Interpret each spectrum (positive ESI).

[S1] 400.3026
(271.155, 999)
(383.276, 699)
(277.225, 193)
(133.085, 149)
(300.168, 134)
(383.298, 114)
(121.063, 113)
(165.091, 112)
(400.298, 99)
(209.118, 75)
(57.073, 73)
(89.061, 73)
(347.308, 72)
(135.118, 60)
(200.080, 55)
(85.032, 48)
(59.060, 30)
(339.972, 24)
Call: Fragments with one fitting formula: 135.118 C10H15+, 89.061 C4H9O2+. It comes off at 1.3 min.

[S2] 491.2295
(435.169, 999) C19H33O7P2+ (C4H8 lost)
(229.003, 411) C5H11O6P2+
(183.042, 151)
(491.229, 135) C23H41O7P2+ (precursor)
(165.031, 83) C5H10O4P+
(379.107, 80) C15H25O7P2+
(147.020, 55) C5H8O3P+
(117.011, 33)
Call: Ion formula probably C23H41O7P2+. (p = 0.59). It comes off at 2.0 min.

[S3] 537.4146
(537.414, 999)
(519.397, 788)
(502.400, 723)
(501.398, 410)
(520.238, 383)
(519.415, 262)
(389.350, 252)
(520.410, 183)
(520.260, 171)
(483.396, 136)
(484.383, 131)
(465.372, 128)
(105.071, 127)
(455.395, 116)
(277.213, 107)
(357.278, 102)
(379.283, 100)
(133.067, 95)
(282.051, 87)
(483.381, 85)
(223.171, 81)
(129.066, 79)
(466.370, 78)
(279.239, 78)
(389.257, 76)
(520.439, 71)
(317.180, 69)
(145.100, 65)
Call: Fragments with one fitting formula: 129.066 C5H9N2O2+, 105.071 C8H9+. It comes off at 1.2 min.

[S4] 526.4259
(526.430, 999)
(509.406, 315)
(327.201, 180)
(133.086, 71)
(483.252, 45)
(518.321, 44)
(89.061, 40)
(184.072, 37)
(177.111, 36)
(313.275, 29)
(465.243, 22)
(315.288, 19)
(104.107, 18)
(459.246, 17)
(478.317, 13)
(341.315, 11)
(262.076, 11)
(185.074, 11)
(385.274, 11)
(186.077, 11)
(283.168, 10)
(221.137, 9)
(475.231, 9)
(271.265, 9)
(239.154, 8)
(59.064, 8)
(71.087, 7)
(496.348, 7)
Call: Fragments with one fitting formula: 104.107 C5H14NO+, 89.061 C4H9O2+. It comes off at 1.8 min.

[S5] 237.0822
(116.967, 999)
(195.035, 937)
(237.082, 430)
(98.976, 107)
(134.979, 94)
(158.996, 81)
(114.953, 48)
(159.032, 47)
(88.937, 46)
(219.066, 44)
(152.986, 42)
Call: Likely calcium adduct ion: CaC8H21O3S+. (p = 0.93). It comes off at 1.2 min.

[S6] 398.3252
(398.326, 999) C23H44NO4+ (precursor)
(85.029, 113) C4H5O2+
(339.251, 28)
(345.280, 24) C23H37O2+ (2 H2O + NH3 lost)
(363.288, 21)
(278.028, 18)
(380.306, 17)
(337.964, 16)
(381.263, 13)
(338.960, 12)
(177.113, 9)
(338.974, 6)
Call: Ion formula probably C23H44NO4+. Class: Fatty Acyls. (p = 0.67). It comes off at 1.2 min.

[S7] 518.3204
(518.321, 999) C24H50NNaO7P+ (precursor)
(459.247, 378) C21H41NaO7P+ (C3H9N lost)
(313.275, 124) C19H37O3+
(146.982, 73) C2H5NaO4P+
(86.098, 9)
(104.107, 9)
(335.254, 8)
Call: A weak lead: LPC 16:0, C24H50NO7P, [M+Na]+. (p = 0.64). It comes off at 1.6 min.

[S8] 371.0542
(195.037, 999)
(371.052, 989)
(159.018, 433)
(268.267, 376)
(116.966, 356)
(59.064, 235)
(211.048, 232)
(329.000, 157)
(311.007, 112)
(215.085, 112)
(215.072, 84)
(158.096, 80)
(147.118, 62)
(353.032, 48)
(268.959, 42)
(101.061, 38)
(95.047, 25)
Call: Likely metal adduct ion. This scan alone may not settle the call. (p = 0.76). It comes off at 1.3 min.

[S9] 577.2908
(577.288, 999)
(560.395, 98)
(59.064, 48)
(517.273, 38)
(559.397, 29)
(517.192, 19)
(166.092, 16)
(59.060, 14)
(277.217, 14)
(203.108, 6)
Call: Precursor loses C2H4O2 to 517.273. Fragments with one fitting formula: 59.060 C2H7N2+. It comes off at 1.2 min.

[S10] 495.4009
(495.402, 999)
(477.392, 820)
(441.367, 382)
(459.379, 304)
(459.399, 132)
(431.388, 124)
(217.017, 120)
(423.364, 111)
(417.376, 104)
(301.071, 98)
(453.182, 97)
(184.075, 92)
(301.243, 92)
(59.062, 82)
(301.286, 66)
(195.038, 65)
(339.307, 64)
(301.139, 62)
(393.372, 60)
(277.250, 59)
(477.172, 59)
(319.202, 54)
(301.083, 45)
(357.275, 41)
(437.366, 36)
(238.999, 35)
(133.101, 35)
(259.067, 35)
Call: Precursor loses H2O to 477.392, CH2O2 + H2O to 431.388. It comes off at 1.9 min.

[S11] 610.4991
(575.465, 999)
(593.477, 582) C36H65O6+ (NH3 lost)
(557.455, 519) C36H61O4+ (2 H2O + NH3 lost)
(610.504, 218) C36H68NO6+ (precursor)
(435.346, 117) C27H47O4+
(279.234, 114) C18H31O2+
(539.447, 100) C36H59O3+ (H9NO3 lost)
(389.344, 85) C26H45O2+
(403.355, 76)
(521.433, 46)
(277.217, 38)
(401.340, 32)
(463.344, 32)
(391.358, 28)
(295.228, 27)
(461.363, 27)
(475.380, 26)
(417.334, 24)
(481.352, 23)
(291.232, 21)
(419.350, 21)
(445.337, 21)
Call: C36H68NO6+; most likely C36H64O6 as [M+NH4]+. No structure assigned. (p = 0.98). It comes off at 1.9 min.

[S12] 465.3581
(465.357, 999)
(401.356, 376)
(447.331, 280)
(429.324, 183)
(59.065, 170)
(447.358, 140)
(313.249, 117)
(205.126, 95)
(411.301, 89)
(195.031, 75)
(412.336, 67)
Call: Ion formula probably C28H49O5+. This scan alone may not settle the call. It comes off at 1.2 min.

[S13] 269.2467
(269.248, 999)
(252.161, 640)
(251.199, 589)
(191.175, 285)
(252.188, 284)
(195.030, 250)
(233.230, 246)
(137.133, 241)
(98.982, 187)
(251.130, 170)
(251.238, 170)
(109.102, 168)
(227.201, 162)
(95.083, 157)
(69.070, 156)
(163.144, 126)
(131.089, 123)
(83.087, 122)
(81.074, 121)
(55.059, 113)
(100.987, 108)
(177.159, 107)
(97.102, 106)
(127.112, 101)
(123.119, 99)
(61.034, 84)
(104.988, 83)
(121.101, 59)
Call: Ion formula probably C17H33O2+. It comes off at 1.2 min.

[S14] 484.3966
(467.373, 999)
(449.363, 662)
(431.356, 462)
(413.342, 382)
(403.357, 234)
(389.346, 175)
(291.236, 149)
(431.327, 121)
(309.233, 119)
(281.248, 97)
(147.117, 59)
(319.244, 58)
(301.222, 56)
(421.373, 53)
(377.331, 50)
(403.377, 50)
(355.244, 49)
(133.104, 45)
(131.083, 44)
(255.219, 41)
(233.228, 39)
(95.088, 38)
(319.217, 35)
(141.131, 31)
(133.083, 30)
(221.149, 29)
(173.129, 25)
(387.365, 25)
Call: Precursor loses NH3 to 467.373, H2O + NH3 to 449.363. Fragments with one fitting formula: 147.117 C11H15+. It comes off at 1.2 min.

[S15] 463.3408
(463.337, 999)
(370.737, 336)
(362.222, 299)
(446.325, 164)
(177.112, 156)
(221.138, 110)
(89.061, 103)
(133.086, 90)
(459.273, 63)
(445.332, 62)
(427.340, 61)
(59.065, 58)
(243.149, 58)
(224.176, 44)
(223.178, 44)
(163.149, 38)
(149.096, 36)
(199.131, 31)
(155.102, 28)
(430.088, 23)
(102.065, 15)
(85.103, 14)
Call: Precursor loses H2O to 445.332. Fragments with one fitting formula: 163.149 C12H19+, 89.061 C4H9O2+. Commonly read as 89.061 (polyethylene glycol unit), though other structures fit. It comes off at 1.2 min.

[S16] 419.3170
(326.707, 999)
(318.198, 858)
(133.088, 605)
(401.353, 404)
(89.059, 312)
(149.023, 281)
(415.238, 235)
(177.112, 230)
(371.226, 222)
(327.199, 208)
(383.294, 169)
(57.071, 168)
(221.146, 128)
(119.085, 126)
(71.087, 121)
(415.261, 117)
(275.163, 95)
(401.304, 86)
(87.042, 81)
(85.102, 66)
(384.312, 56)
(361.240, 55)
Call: Fragments with one fitting formula: 119.085 C9H11+, 89.059 C4H9O2+, 85.102 C6H13+, 57.071 C4H9+. Commonly read as 89.059 (polyethylene glycol unit), though other structures fit. It comes off at 1.2 min.

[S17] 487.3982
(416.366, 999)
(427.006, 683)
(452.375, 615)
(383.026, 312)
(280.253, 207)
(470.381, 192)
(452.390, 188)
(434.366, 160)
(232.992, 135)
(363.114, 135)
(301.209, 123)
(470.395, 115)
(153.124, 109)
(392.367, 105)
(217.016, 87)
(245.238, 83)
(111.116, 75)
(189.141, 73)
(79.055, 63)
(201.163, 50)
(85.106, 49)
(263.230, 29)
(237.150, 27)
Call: Ion formula probably C28H55O6+. This scan alone may not settle the call. It comes off at 1.2 min.

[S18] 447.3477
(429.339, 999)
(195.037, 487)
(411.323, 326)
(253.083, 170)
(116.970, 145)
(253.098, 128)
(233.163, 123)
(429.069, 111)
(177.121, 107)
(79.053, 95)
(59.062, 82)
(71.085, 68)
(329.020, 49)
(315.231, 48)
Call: Ion formula probably C28H47O4+. This ion alone may not settle the call. It comes off at 1.1 min.

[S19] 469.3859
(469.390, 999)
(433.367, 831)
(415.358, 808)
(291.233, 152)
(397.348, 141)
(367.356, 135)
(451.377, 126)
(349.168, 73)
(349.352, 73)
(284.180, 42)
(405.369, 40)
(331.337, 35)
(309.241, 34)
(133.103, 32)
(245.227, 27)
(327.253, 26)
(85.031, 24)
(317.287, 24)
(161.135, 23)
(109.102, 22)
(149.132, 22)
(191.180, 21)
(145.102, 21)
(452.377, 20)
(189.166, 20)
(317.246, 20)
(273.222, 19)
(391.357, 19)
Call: Formula candidates: C28H53O5+ (score 0.83, explains 48%). The first would be C28H52O5 as [M+H]+. Assuming C28H53O5+: fragments: 433.367 C28H49O3+, 415.358 C28H47O2+, 397.348 C28H45O+, 331.337 C24H43+. Precursor loses H2O to 451.377, 2 H2O to 433.367. It comes off at 1.6 min.

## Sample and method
Source: Homo sapiens
Clinical group: bipolar disorder (type I)
Method: positive mode QTOF
Material: fasted plasma
Study: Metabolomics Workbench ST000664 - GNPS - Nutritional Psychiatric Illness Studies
